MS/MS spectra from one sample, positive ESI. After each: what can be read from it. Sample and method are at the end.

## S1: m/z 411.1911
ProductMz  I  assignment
70.0651  54  C4H8N+
72.0807  70  C4H10N+
89.0386  45  C7H5+
89.1072  35
93.0700  21
117.0335  195  C8H5O+
119.0492  122  C8H7O+ from *C=Cc1ccc(O)cc1
121.0646  26
145.0284  520  C9H5O2+
147.0440  556  C9H7O2+ coumaroyl acylium
149.0597  72  C9H9O2+
177.0546  999  C10H9O3+ feruloyl acylium
218.1172  47  C13H16NO2+ from *CCCCNC(=O)C=Cc1ccc(O)cc1
235.1440  270  C13H19N2O2+ from *NCCCCNC(=O)C=Cc1ccc(O)cc1
265.1547  193  C14H21N2O3+
411.1927  75  C23H27N2O5+ precursor
Assignment: [M+H]+ of C23H26N2O5, probably COc1cc(C=CC(=O)NCCCCNC(=O)C=Cc2ccc(O)cc2)ccc1O. Class: Cinnamic acids and derivatives. Estimated probability 0.73. It comes off at 4.7 min.
Chance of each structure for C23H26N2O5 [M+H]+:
- COc1cc(C=CC(=O)NCCCCNC(=O)C=Cc2ccc(O)cc2)ccc1O: 73%
- Coumaroyl feruloylputrescine, COc1cc(C=CC(=O)N(CCCCN)C(=O)C=Cc2ccc(O)cc2)ccc1O: 4%
- something else: 23%

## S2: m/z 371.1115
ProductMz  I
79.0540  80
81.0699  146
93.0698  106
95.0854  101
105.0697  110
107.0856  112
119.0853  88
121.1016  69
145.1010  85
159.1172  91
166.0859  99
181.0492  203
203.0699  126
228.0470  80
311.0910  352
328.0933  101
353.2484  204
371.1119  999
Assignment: Mass differences fit C2H4O2 to 311.0910. Fragments with one fitting formula: 159.1172 C12H15+, 145.1010 C11H13+, 121.1016 C9H13+, 119.0853 C9H11+, 107.0856 C8H11+, 105.0697 C8H9+, 95.0854 C7H11+, 93.0698 C7H9+, 81.0699 C6H9+, 79.0540 C6H7+. It comes off at 4.8 min.

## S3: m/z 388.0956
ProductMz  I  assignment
67.0542  40  C5H7+
79.0541  28
81.0697  44  C6H9+
93.0698  39
95.0853  52  C7H11+
105.0698  46  C8H9+
107.0855  27
123.0805  29
133.0602  39
143.0854  31
159.0257  29
182.0596  121
194.0604  63  C13H8NO+
228.0474  999  C13H10NOS+
256.0423  53  C14H10NO2S+
274.0531  240  C14H12NO3S+
371.0694  74  C18H15N2O5S+ (NH3 lost)
388.0950  73  C18H18N3O5S+ precursor
Assignment: Best ion formula, uncertain: C18H18N3O5S+. Estimated probability 0.69. It comes off at 4.8 min.

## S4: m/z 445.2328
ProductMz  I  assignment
72.0807  660  C4H10N+
89.1073  25
122.0357  21
137.0596  999  C8H9O2+
179.0701  148  C10H11O3+
249.1600  32
250.1434  558  C14H20NO3+
267.1700  475  C14H23N2O3+
445.2327  367  C24H33N2O6+ precursor
Assignment: [M+H]+ of C24H32N2O6; best candidate, uncertain: JBIR-94, COc1cc(CCC(=O)NCCCCNC(=O)CCc2ccc(O)c(OC)c2)ccc1O. Class: Phenols. Estimated probability 0.69. It comes off at 4.6 min.
Chance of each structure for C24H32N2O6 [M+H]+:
- JBIR-94, COc1cc(CCC(=O)NCCCCNC(=O)CCc2ccc(O)c(OC)c2)ccc1O: 69%
- something else: 31%

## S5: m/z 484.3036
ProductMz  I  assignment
67.0542  53  C5H7+
83.0603  90  C4H7N2+
91.0597  41
93.0445  61  C5H5N2+
93.0697  39  C7H9+
95.0602  79  C5H7N2+
95.0853  51  C7H11+
107.0852  33  C8H11+
110.0712  756  C5H8N3+
112.0870  40  C5H10N3+
126.0219  59
156.0765  202  C6H10N3O2+
206.1177  42  C12H16NO2+
318.2174  41  C18H28N3O2+
420.2858  36  C23H38N3O4+ (CH2O2 + H2O lost)
438.2975  105  C23H40N3O5+ (CH2O2 lost)
466.2691  33
484.3013  999  C24H42N3O7+ precursor
Assignment: Best ion formula, uncertain: C24H42N3O7+. A better scan would help confirm this. Estimated probability 0.61. It comes off at 4.6 min.

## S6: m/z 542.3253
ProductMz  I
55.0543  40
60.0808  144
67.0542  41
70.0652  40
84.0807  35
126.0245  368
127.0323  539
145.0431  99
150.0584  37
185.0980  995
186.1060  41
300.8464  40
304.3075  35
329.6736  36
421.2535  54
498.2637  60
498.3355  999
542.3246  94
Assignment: Mass differences fit CO2 to 498.3355. Fragments with one fitting formula: 60.0808 C3H10N+. It comes off at 4.7 min.

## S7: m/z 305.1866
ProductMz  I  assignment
55.0545  54  C4H7+
67.0543  106  C5H7+
81.0697  57  C6H9+
93.0697  74  C7H9+
95.0489  51  C6H7O+
95.0854  204  C7H11+
108.0807  159  C7H10N+
120.0806  133  C8H10N+
121.0887  103  C8H11N+•
124.0757  174  C7H10NO+
136.0757  51  C8H10NO+
138.0913  194  C8H12NO+
164.0707  65  C9H10NO2+
166.0860  230  C9H12NO2+
180.1017  999  C10H14NO2+
245.1640  145  C15H21N2O+ (C2H4O2 lost)
287.1367  56
305.1864  207  C17H25N2O3+ precursor
Assignment: Best ion formula, uncertain: C17H25N2O3+. A better scan would help confirm this. Estimated probability 0.86. It comes off at 4.6 min.

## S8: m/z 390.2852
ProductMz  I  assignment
58.0653  113  C3H8N+
67.0542  62  C5H7+
81.0698  64  C6H9+
86.0599  443  C4H8NO+
91.0542  43  C7H7+
93.0698  67  C7H9+
95.0857  92  C7H11+
104.0705  999  C4H10NO2+
105.0699  44  C8H9+
107.0855  44  C8H11+
121.1013  56  C9H13+
174.1489  54  C9H20NO2+
204.1594  110  C10H22NO3+
276.1803  49  C13H26NO5+
353.2463  58
354.2509  50
372.2646  62
390.2849  317  C20H40NO6+ precursor
Assignment: Best ion formula, uncertain: C20H40NO6+. A better scan would help confirm this. Estimated probability 0.88. It comes off at 4.8 min.

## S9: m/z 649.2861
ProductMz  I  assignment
122.0600  120  C7H8NO+
140.0707  189  C7H10NO2+
145.0284  78  C9H5O2+
174.0548  101  C10H8NO2+
177.0545  298  C10H9O3+
204.0653  157  C11H10NO3+
227.1178  157  C14H15N2O+
265.1537  187  C14H21N2O3+
287.1382  226  C16H19N2O3+
305.1498  747  C16H21N2O4+
313.1189  89  C17H17N2O4+
416.1606  78  C24H22N3O4+
417.1673  179  C24H23N3O4+•
418.1724  201  C21H26N2O7+•
476.1794  174  C23H28N2O9+•
477.1880  150  C23H29N2O9+
599.2443  75
617.2598  999  C33H37N4O8+ (CH4O lost)
Assignment: Best ion formula, uncertain: C34H41N4O9+. Estimated probability 0.71. It comes off at 4.8 min.

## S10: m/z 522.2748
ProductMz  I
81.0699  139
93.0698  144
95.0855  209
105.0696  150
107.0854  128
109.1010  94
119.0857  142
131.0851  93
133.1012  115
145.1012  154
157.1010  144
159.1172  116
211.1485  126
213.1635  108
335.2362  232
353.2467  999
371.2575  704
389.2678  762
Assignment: Likely formula C24H40O9S ([M+NH4]+, ion C24H44NO9S+). It comes off at 4.9 min.

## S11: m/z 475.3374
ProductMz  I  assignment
55.0543  122  C4H7+
56.0497  92  C3H6N+
70.0651  97  C4H8N+
84.0806  999  C5H10N+
86.0966  76  C5H12N+
91.0602  68
93.0701  81  C7H9+
128.0705  116  C6H10NO2+
130.0862  333  C6H12NO2+
139.1114  89  C9H15O+
147.1135  84  C6H15N2O2+
189.1238  117  C8H17N2O3+
211.1331  86  C12H19O3+
271.2007  177  C14H27N2O3+
293.2105  295
311.2219  391  C18H31O4+
343.2222  88  C17H31N2O5+
475.3378  208  C24H47N2O7+ precursor
Assignment: Best ion formula, uncertain: C24H47N2O7+. Estimated probability 0.69. It comes off at 4.7 min.

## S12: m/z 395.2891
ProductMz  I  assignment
55.0544  103  C4H7+
67.0541  200  C5H7+
70.0651  108  C4H8N+
72.0808  439  C4H10N+
79.0541  230  C6H7+
81.0698  330  C6H9+
93.0698  276  C7H9+
95.0489  146  C6H7O+
95.0853  202  C7H11+
105.0698  151  C8H9+
107.0853  138  C8H11+
109.1013  146  C8H13+
121.1013  124  C9H13+
147.0803  115  C10H11O+
175.0754  101  C11H11O2+
359.2679  293  C22H35N2O2+ (2 H2O lost)
377.2796  999  C22H37N2O3+ (H2O lost)
395.2914  761  C22H39N2O4+ precursor
Assignment: Best ion formula, uncertain: C22H39N2O4+. A better scan would help confirm this. Estimated probability 0.80. It comes off at 4.6 min.

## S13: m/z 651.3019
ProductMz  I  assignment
140.0706  204  C7H10NO2+
166.0862  386  C9H12NO2+
174.0547  110  C10H8NO2+
265.1330  199  C17H17N2O+
279.1123  601  C17H15N2O2+
297.1233  379  C17H17N2O3+
309.1229  288  C18H17N2O3+
310.1317  136  C18H18N2O3+•
337.1178  560  C19H17N2O4+
338.1251  216  C19H18N2O4+•
339.1336  432  C19H19N2O4+
369.1442  114  C20H21N2O5+
371.1595  175  C20H23N2O5+
385.1388  193  C20H21N2O6+
478.1971  518  C26H28N3O6+
510.2225  305  C27H32N3O7+
619.2752  999  C33H39N4O8+ (CH4O lost)
651.3010  127  C34H43N4O9+ precursor
Assignment: Likely formula C34H42N4O9 ([M+H]+, ion C34H43N4O9+). Class: Tetrapyrroles and derivatives. Estimated probability 0.81. It comes off at 4.6 min.
Chance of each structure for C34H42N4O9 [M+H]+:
- COC(=O)C1C(=O)c2c([nH]c(CC3NC(=O)C(C)=C3CCO)c2C)C1c1[nH]c(CC2NC(=O)C(CCO)=C2C)c(C)c1CCC(=O)O (in silico): 6%
- COC(=O)C1C(=O)c2c([nH]c(Cc3[nH]c(C=O)c(C)c3CCO)c2C)C1c1[nH]c(CC2NC(=O)C(CO)C2C)c(C)c1CCC(=O)O (in silico): 4%
- something else: 90%

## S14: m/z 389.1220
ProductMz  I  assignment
81.0698  203  C6H9+
93.0699  236  C7H9+
105.0697  243  C8H9+
107.0852  308  C8H11+
119.0853  204  C9H11+
121.0647  260  C8H9O+
149.0598  673  C9H9O2+
161.0596  742  C10H9O2+
181.0496  279  C9H9O4+
195.0653  414  C10H11O4+
203.0697  425  C12H11O3+
228.0476  207
255.2103  227
285.1118  207  C17H17O4+
311.0916  545  C18H15O5+ (C2H6O3 lost)
353.2462  331
371.1119  999  C20H19O7+ (H2O lost)
371.2552  339
Assignment: Best ion formula, uncertain: C20H21O8+. This ion alone may not settle the call. Estimated probability 0.82. It comes off at 4.8 min.

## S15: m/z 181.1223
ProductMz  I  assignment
55.0180  346  C3H3O+
55.0545  256  C4H7+
57.9350  183
67.0544  383  C5H7+
79.0541  316  C6H7+
81.0698  364  C6H9+
83.0490  530  C5H7O+ (C6H10O lost)
91.0603  238
93.0698  470  C7H9+ (C4H8O2 lost)
95.0491  231  C6H7O+ (C5H10O lost)
97.0646  210  C6H9O+ (C5H8O lost)
111.0804  923  C7H11O+ (C4H6O lost)
116.9719  999
121.1011  598  C9H13+ (C2H4O2 lost)
135.1167  213  C10H15+ (CH2O2 lost)
139.9881  197
163.1118  472  C11H15O+ (H2O lost)
181.1222  552  C11H17O2+ precursor
Assignment: The ion is C11H17O2+. Estimated probability 1.00. It comes off at 4.7 min.

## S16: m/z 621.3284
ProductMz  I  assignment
136.0757  97  C8H10NO+
164.0702  142  C9H10NO2+
166.0862  119  C9H12NO2+
271.1425  77
299.1378  193  C17H19N2O3+
311.1395  107  C18H19N2O3+
333.1836  109
346.1921  171  C22H24N3O+
348.2057  87  C22H26N3O+
358.1529  114  C19H22N2O5+•
373.1753  999  C20H25N2O5+
436.2206  133  C22H32N2O7+•
464.2158  203
465.2261  179  C28H33O6+
496.2432  203  C27H34N3O6+
497.2541  201  C29H37O7+
589.3011  387  C33H41N4O6+ (CH4O lost)
603.2842  76
Assignment: Likely formula C34H44N4O7 ([M+H]+, ion C34H45N4O7+). Estimated probability 0.77. It comes off at 4.8 min.
Chance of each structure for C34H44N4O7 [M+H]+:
- CCC1=C(C)C(Cc2[nH]c(C=C3N=C(C=C4NC(=O)C(C)C4C(C)OC)C(C)=C3CCC(=O)O)c(CCC(=O)O)c2C)NC1=O (in silico): 8%
- CCC1=C(C)C(=O)NC1Cc1[nH]c(C=C2N=C(C=C3NC(=O)C(C)C3C(C)OC)C(C)=C2CCC(=O)O)c(CCC(=O)O)c1C (in silico): 5%
- something else: 87%

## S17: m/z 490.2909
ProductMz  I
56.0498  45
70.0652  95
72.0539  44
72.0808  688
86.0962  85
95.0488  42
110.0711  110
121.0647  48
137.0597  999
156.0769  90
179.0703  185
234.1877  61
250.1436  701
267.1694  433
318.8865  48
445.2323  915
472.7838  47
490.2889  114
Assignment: Mass differences fit C2H7N to 445.2323. Candidate ion formulas, none certain: C26H40N3O6+ 0.52. Top candidate: [M+H]+ of C26H39N3O6. If C26H40N3O6+: assigned ions: 445.2323 C24H33N2O6+, 267.1694 C14H23N2O3+, 250.1436 C14H20NO3+, 179.0703 C10H11O3+, 156.0769 C6H10N3O2+, 137.0597 C8H9O2+, 121.0647 C8H9O+, 110.0711 C5H8N3+, 95.0488 C6H7O+, 86.0962 C5H12N+, 72.0808 C4H10N+, 70.0652 C4H8N+, 56.0498 C3H6N+. It comes off at 4.6 min.

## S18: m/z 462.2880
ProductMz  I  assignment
55.0544  72  C4H7+
56.0497  304  C3H6N+
61.0108  149  C2H5S+
67.0542  33
71.0857  41  C5H11+
74.0600  25
81.0698  37
83.0855  39
87.0262  39
95.0854  23
97.1011  59  C7H13+
99.0805  36
102.0548  85  C4H8NO2+
104.0528  509  C4H10NS+
125.0962  35
133.0318  456  C5H9O2S+
150.0583  999  C5H12NO2S+
189.1120  61  C9H17O4+
Assignment: Best ion formula, uncertain: C23H44NO6S+. Estimated probability 0.72. It comes off at 4.6 min.

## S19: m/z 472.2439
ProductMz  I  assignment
108.0443  64  C6H6NO+
120.0808  44  C8H10N+
121.0883  29
124.0757  112  C7H10NO+
138.0913  62  C8H12NO+
168.0654  63  C8H10NO3+
180.1018  999  C10H14NO2+
303.1700  259  C17H23N2O3+
347.1595  275  C18H23N2O5+
472.2434  78  C25H34N3O6+ precursor
Assignment: Best ion formula, uncertain: C25H34N3O6+. This ion alone may not settle the call. Estimated probability 0.83. It comes off at 4.9 min.

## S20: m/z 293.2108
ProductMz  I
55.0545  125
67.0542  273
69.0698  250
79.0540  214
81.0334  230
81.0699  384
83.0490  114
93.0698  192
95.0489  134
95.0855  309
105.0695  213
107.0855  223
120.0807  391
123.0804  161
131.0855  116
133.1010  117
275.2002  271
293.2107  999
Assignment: Mass differences fit H2O to 275.2002. Fragments with one fitting formula: 133.1010 C10H13+, 131.0855 C10H11+, 123.0804 C8H11O+, 107.0855 C8H11+, 105.0695 C8H9+, 95.0855 C7H11+, 95.0489 C6H7O+, 93.0698 C7H9+, 83.0490 C5H7O+, 81.0699 C6H9+, 81.0334 C5H5O+, 79.0540 C6H7+, 69.0698 C5H9+, 67.0542 C5H7+, 55.0545 C4H7+. It comes off at 4.6 min.

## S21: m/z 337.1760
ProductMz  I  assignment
79.0542  24
81.0697  31
93.0697  25
96.0806  56  C6H10N+
124.0756  217  C7H10NO+
136.0757  577  C8H10NO+
164.0705  999  C9H10NO2+
182.0811  852  C9H12NO3+
263.1176  31
309.1213  37
Assignment: Best ion formula, uncertain: C17H25N2O5+. This ion alone may not settle the call. Estimated probability 0.83. It comes off at 4.6 min.

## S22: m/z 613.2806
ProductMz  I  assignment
70.0651  111  C4H8N+
105.0695  132  C8H9+
119.0854  107  C9H11+
126.0220  573  C2H8NO3S+
159.1166  115  C12H15+
185.1310  95
199.1475  124  C15H19+
208.0639  119  C7H14NO4S+
209.1322  175
213.1637  124  C16H21+
223.1475  87
227.1421  148  C16H19O+
319.2411  146
337.2515  222
462.2667  999
480.2764  354
498.2889  224
516.3004  168  C26H46NO7S+ (H3NO3S lost)
Assignment: The ion is C26H49N2O10S2+. Class: Steroids and steroid derivatives. Estimated probability 0.97. It comes off at 4.9 min.

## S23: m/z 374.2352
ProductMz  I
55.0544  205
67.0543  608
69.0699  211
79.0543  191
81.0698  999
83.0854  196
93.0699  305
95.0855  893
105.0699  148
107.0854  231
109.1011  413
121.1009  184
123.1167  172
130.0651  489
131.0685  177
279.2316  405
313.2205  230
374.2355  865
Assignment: Candidate ion formulas, none certain: C19H36NO4S+ 0.85. Top candidate: [M+H]+ of C19H35NO4S. If C19H36NO4S+: fragments: 313.2205 C18H33O2S+, 279.2316 C18H31O2+, 130.0651 C9H8N+, 123.1167 C9H15+, 121.1009 C9H13+, 109.1011 C8H13+, 107.0854 C8H11+, 105.0699 C8H9+, 95.0855 C7H11+, 93.0699 C7H9+, 83.0854 C6H11+, 81.0698 C6H9+, 79.0543 C6H7+, 69.0699 C5H9+, 67.0543 C5H7+, 55.0544 C4H7+. It comes off at 4.9 min.

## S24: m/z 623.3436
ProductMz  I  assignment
70.0651  73  C4H8N+
180.1015  72  C10H14NO2+
211.1223  111  C14H15N2+
239.0957  115
283.1449  64  C17H19N2O2+
285.1586  95  C17H21N2O2+
299.1382  145  C17H19N2O3+
301.1545  93  C17H21N2O3+
335.1971  90  C18H27N2O4+
343.1647  224  C19H23N2O4+
344.1724  139  C19H24N2O4+•
348.2065  132  C22H26N3O+
394.2130  107  C23H28N3O3+
438.2021  90  C24H28N3O5+
466.2332  999  C26H32N3O5+
467.2409  175
468.2465  101
591.3172  882  C33H43N4O6+ (CH4O lost)
Assignment: Best ion formula, uncertain: C34H47N4O7+. Estimated probability 0.72. It comes off at 4.7 min.

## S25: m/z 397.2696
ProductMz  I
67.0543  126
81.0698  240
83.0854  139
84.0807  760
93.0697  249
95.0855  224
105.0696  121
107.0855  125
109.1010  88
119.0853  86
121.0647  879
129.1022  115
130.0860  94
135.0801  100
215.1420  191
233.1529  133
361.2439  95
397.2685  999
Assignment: Candidate ion formulas, none certain: C21H37N2O5+ 0.67. Top candidate: [M+H]+ of C21H36N2O5. If C21H37N2O5+: fragment formulas: 233.1529 C15H21O2+, 215.1420 C15H19O+, 135.0801 C9H11O+, 130.0860 C6H12NO2+, 129.1022 C6H13N2O+, 121.0647 C8H9O+, 119.0853 C9H11+, 109.1010 C8H13+, 107.0855 C8H11+, 105.0696 C8H9+, 95.0855 C7H11+, 93.0697 C7H9+, 84.0807 C5H10N+, 83.0854 C6H11+, 81.0698 C6H9+, 67.0543 C5H7+. It comes off at 4.9 min.

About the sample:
Organism or sample type: Mus musculus
Acquired on: Q Exactive
Run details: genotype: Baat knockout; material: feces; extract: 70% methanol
Project: BAAT knockout mouse metabolome
MassIVE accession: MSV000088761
